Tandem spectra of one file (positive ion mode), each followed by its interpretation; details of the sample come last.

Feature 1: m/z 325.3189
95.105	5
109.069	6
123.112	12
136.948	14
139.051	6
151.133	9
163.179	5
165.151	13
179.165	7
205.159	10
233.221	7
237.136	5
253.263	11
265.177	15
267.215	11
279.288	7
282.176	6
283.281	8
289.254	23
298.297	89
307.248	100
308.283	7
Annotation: Ion formula C20H41N2O+; adduct and structure open. This scan alone may not settle the call. Retention 1292 s.

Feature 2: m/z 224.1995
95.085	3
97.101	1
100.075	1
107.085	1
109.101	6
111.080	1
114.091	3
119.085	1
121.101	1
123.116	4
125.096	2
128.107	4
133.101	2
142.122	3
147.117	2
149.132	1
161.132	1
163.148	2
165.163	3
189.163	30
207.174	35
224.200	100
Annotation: A weak lead: FA 14:2 amide, C14H25NO, [M+H]+. Confidence 0.75. Retention 1293 s.
Fragment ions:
m/z 95.085 C7H11+
m/z 109.101 C8H13+
m/z 114.091 C6H12NO+
m/z 123.116 C9H15+
m/z 125.096 C8H13O+ loss of C6H13N
m/z 128.107 C7H14NO+ loss of C7H12
m/z 142.122 C8H16NO+ loss of C6H10
m/z 147.117 C11H15+ loss of C3H11NO
m/z 163.148 C12H19+ loss of C2H7NO
m/z 165.163 C12H21+ loss of C2H5NO
m/z 189.163 C14H21+ loss of H2O + NH3
m/z 207.174 C14H23O+ loss of NH3
m/z 224.200 C14H26NO+ precursor

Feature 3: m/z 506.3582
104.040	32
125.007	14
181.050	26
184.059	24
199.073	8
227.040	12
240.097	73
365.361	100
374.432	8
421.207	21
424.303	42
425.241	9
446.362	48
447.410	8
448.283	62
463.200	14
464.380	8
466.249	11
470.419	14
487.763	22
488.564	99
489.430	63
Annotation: Ion formula probably C26H53NO6P+. This scan alone may not settle the call. Retention 1313 s.

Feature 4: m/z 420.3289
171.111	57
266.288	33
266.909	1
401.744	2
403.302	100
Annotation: Ion formula probably C22H46NO6+. This scan alone may not settle the call. Retention 1315 s.

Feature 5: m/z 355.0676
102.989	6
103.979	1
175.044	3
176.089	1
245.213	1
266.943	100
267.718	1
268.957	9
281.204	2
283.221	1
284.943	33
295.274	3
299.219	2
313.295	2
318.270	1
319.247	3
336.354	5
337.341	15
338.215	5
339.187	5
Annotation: Likely siloxane background ion. This scan alone may not settle the call. Confidence 0.93. Retention 1317 s.

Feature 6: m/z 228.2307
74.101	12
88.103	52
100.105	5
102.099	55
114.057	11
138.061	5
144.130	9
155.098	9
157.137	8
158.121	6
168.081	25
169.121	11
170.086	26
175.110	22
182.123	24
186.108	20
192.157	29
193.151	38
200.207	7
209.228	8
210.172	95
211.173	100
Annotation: Ion formula probably C14H30NO+. This scan alone may not settle the call. Much of the strong signal is not assigned to this ion. Retention 1323 s.

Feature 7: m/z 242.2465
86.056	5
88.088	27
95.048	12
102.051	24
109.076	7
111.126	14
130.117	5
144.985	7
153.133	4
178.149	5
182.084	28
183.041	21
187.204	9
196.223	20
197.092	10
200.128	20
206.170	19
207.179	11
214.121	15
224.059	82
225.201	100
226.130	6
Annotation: Ion formula probably C15H32NO+. This scan alone may not settle the call. Much of the strong signal is not assigned to this ion. Retention 1324 s.

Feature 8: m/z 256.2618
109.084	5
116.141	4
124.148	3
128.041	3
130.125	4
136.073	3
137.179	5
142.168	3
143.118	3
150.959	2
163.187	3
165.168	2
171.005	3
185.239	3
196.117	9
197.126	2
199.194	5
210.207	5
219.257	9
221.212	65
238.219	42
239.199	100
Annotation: Ion formula probably C16H34NO+. This scan alone may not settle the call. Much of the strong signal is not assigned to this ion. Retention 1329 s.

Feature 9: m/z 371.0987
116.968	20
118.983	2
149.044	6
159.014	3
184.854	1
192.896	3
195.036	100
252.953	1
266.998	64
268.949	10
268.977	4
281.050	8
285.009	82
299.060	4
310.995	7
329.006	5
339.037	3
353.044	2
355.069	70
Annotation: Likely siloxane background ion. Confidence 0.95. Retention 1331 s.

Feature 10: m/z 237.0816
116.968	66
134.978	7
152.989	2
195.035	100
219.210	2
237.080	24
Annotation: Reads as calcium adduct ion (CaC8H21O3S+). Confidence 0.93. Retention 1333 s.

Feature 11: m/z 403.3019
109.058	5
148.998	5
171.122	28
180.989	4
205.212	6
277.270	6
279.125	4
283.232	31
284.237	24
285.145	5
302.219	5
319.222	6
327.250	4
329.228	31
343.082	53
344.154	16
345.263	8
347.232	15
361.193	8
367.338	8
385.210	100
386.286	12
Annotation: Ion formula probably C22H43O6+. This scan alone may not settle the call. Much of the strong signal is not assigned to this ion. Retention 1336 s.

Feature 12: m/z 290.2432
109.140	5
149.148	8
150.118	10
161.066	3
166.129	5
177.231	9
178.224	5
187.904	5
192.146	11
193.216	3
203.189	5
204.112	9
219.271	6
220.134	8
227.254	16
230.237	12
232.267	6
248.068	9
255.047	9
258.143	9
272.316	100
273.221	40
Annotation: Ion formula C17H33NNaO+; adduct and structure open. Another ion of the same compound would help confirm this. Retention 1337 s.

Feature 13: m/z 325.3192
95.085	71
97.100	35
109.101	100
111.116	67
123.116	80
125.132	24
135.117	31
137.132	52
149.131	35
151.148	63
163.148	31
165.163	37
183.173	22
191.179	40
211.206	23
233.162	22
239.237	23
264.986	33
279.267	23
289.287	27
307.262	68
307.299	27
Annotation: Ion formula probably C20H41N2O+. This scan alone may not settle the call. Confidence 0.78. Retention 1354 s.
Fragment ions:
m/z 95.085 C7H11+
m/z 97.100 C7H13+
m/z 109.101 C8H13+
m/z 111.116 C8H15+
m/z 123.116 C9H15+
m/z 125.132 C9H17+
m/z 135.117 C10H15+
m/z 137.132 C10H17+
m/z 149.131 C11H17+
m/z 151.148 C11H19+
m/z 163.148 C12H19+
m/z 165.163 C12H21+
m/z 183.173 C12H23O+
m/z 211.206 C14H27O+
m/z 239.237 C16H31O+ loss of C4H10N2
m/z 279.267 C19H35O+ loss of CH6N2

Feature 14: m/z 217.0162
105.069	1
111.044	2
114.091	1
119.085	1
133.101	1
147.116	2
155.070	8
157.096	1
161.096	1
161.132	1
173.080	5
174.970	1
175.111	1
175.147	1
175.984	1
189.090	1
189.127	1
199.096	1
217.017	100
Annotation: Mass differences fit C3H6 to 174.970. Small ions: 111.044 C6H7O2+. Retention 1356 s.

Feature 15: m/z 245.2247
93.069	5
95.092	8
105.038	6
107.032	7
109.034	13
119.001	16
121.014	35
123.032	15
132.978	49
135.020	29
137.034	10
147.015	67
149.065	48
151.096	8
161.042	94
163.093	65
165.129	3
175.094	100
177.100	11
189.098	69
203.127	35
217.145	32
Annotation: Ion formula C18H29+; adduct and structure open. This scan alone may not settle the call. Much of the strong signal is not assigned to this ion. Retention 1361 s.

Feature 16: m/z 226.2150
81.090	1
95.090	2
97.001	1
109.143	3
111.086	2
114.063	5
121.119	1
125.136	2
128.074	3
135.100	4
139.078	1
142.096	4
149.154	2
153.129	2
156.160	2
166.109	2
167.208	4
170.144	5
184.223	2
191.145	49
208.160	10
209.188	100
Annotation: Ion formula C14H28NO+; adduct and structure open. This scan alone may not settle the call. Retention 1366 s.

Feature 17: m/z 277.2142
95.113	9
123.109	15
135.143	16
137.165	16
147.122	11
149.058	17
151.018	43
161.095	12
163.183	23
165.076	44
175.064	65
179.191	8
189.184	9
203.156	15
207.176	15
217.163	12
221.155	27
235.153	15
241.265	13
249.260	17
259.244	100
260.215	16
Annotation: Ion formula probably C18H29O2+. Much of the strong signal is not assigned to this ion. Retention 1368 s.

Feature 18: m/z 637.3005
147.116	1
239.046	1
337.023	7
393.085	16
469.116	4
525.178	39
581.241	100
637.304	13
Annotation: Ion formula probably C33H51O8P2+. Another ion of the same compound would help confirm this. Confidence 0.73. Retention 1369 s.
Fragment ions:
m/z 337.023 C11H15O8P2+
m/z 393.085 C15H23O8P2+
m/z 469.116 C21H27O8P2+
m/z 525.178 C25H35O8P2+
m/z 581.241 C29H43O8P2+ loss of C4H8
m/z 637.304 C33H51O8P2+ precursor

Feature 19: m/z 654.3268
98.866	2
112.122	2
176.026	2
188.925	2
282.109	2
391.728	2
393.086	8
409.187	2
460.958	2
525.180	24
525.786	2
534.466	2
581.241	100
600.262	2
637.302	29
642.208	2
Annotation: Ion formula probably C33H54NO8P2+. Confidence 0.58. Retention 1369 s.
Fragment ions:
m/z 393.086 C15H23O8P2+
m/z 525.180 C25H35O8P2+
m/z 581.241 C29H43O8P2+ loss of C4H11N
m/z 637.302 C33H51O8P2+ loss of NH3
Ranked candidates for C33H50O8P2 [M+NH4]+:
33% CC(C)(C)c1ccc(OP2(=O)OCC3(CO2)COP(=O)(Oc2ccc(C(C)(C)C)cc2C(C)(C)C)OC3)c(C(C)(C)C)c1
67% not listed

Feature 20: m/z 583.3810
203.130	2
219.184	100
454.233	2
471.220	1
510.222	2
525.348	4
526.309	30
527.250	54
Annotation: [M+NH4]+ of C33H47N3O5; best candidate, uncertain: CC(C)(C)c1cc(Cn2c(=O)[nH]c(=O)n(Cc3cc(C(C)(C)C)c(O)c(C(C)(C)C)c3)c2=O)cc(C(C)(C)C)c1O. Another ion of the same compound would help confirm this. Confidence 0.63. Retention 1370 s.
Fragment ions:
m/z 219.184 C14H23N2+

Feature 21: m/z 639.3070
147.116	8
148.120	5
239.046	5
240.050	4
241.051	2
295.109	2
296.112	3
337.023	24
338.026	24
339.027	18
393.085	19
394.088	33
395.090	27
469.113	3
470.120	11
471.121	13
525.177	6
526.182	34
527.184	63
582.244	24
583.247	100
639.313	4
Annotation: Mass differences fit C4H8 to 583.247. Small ions: 147.116 C11H15+. Retention 1371 s.

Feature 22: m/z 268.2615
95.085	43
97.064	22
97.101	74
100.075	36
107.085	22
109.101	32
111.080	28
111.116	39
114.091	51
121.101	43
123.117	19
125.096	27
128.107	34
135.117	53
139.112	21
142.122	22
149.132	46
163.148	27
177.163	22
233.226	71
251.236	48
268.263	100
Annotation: Likely the lipid FA 17:1 amide (C17H33NO, [M+H]+). Confidence 0.81. Retention 1380 s.
Fragment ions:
m/z 95.085 C7H11+
m/z 97.064 C6H9O+
m/z 97.101 C7H13+
m/z 100.075 C5H10NO+
m/z 107.085 C8H11+
m/z 109.101 C8H13+
m/z 111.080 C7H11O+
m/z 111.116 C8H15+
m/z 114.091 C6H12NO+
m/z 121.101 C9H13+
m/z 123.117 C9H15+
m/z 125.096 C8H13O+
m/z 128.107 C7H14NO+
m/z 135.117 C10H15+
m/z 139.112 C9H15O+
m/z 142.122 C8H16NO+
m/z 233.226 C17H29+ loss of H2O + NH3
m/z 251.236 C17H31O+ loss of NH3
m/z 268.263 C17H34NO+ precursor

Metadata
Organism: Homo sapiens
Acquired on: LTQ Orbitrap Velos
This injection: treatment: MERS-CoV delta16 mutant infection; material: Calu-3 2B4 cells; time: 7 hours; method: lipidomics, positive mode
Project: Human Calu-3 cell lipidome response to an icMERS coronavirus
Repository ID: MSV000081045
